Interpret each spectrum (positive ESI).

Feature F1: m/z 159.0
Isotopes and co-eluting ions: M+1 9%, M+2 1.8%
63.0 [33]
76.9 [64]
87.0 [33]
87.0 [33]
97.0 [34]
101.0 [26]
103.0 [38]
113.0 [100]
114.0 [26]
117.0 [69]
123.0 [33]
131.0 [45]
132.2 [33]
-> Tentative composition C10H7O2+. The call may need more than this one scan. tR 10.3 min. CE 15.

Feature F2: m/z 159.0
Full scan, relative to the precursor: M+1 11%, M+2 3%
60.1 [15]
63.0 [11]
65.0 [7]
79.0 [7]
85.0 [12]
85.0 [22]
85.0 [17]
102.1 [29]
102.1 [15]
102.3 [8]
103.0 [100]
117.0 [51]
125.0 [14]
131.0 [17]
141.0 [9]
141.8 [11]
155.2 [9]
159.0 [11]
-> Tentative composition C10H7O2+. The call may need more than this one scan. tR 8.5 min. CE 15.

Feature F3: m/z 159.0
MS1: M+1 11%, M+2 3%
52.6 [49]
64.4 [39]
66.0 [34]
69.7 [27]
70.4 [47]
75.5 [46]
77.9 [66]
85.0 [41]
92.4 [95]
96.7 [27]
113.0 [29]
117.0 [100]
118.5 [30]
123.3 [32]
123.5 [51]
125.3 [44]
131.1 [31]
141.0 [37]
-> Tentative composition C10H7O2+. The call may need more than this one scan. tR 9.8 min. CE 15.

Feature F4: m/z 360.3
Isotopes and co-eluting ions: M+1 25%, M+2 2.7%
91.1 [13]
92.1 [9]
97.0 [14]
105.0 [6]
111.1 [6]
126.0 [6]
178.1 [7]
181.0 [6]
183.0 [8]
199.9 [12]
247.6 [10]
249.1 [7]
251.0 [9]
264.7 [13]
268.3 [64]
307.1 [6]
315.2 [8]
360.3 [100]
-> Tentative composition C21H46NO3+. The call may need more than this one scan. tR 6.0 min. CE 15.

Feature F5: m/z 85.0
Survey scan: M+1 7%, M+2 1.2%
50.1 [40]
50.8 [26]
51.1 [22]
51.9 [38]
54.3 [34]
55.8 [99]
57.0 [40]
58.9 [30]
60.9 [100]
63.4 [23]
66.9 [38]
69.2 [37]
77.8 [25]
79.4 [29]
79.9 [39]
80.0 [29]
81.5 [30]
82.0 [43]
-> Tentative composition C4H5O2+. The call may need more than this one scan. tR 4.7 min. CE 15.

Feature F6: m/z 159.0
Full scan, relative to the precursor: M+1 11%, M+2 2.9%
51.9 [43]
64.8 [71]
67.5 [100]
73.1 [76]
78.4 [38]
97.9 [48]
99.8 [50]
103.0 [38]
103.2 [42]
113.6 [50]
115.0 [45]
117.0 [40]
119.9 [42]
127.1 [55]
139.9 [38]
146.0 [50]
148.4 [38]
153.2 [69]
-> Tentative composition C10H7O2+. The call may need more than this one scan. tR 7.6 min. CE 15.

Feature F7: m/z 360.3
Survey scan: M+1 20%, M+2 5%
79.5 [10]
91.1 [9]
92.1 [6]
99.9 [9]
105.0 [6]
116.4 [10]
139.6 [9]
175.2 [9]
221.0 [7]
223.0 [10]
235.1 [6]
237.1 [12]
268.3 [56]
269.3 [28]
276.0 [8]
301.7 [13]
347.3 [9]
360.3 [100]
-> Tentative composition C21H46NO3+. The call may need more than this one scan. tR 5.2 min. CE 15.

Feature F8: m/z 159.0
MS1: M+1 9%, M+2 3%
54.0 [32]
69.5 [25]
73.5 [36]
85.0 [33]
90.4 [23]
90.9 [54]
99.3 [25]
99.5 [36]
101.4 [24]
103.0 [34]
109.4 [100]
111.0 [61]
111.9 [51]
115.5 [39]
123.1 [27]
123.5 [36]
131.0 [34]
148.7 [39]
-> Tentative composition C10H7O2+. The call may need more than this one scan. tR 9.2 min. CE 15.

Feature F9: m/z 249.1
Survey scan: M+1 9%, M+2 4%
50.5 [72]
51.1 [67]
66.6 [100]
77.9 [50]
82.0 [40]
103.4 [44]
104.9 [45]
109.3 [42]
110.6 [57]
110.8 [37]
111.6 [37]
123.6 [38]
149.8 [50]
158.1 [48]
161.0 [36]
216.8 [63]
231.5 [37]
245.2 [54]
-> Tentative composition C12H13N2O2S+. The call may need more than this one scan. tR 9.8 min. CE 15.

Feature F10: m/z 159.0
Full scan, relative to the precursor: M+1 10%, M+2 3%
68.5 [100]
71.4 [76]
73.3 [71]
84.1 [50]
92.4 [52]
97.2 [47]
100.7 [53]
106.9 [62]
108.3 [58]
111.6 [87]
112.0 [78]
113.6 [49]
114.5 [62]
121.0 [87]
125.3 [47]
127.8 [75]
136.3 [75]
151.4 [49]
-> Tentative composition C10H7O2+. The call may need more than this one scan. tR 7.8 min. CE 15.

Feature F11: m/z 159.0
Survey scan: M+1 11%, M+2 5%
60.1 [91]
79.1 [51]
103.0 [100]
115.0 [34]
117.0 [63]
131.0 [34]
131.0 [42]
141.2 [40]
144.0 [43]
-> Tentative composition C10H7O2+. The call may need more than this one scan. tR 5.1 min. CE 15.

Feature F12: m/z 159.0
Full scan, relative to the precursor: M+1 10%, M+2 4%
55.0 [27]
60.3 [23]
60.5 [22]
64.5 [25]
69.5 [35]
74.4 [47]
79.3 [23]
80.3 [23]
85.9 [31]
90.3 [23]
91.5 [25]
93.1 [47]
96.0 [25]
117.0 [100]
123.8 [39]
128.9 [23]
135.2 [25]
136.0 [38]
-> Tentative composition C10H7O2+. The call may need more than this one scan. tR 9.7 min. CE 15.

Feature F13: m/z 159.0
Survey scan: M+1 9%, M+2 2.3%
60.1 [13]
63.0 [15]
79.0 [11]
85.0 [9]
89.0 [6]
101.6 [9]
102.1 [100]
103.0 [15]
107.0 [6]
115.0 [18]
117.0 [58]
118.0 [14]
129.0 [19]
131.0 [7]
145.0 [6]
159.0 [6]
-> Tentative composition C10H7O2+. The call may need more than this one scan. tR 8.3 min. CE 15.

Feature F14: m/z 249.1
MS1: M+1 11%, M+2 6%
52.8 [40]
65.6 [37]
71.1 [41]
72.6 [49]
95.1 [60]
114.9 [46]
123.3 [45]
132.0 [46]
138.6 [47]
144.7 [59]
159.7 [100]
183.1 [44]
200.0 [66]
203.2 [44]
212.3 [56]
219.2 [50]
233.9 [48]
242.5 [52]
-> Tentative composition C12H13N2O2S+. The call may need more than this one scan. tR 10.1 min. CE 15.

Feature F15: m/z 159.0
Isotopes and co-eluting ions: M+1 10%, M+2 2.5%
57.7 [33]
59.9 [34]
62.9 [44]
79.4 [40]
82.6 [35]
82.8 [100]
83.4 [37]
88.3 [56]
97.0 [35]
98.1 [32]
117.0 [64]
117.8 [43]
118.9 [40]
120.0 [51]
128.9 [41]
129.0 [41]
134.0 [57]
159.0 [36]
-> Tentative composition C10H7O2+. The call may need more than this one scan. tR 8.0 min. CE 15.

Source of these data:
Instrument: Waters SYNAPT G2-S
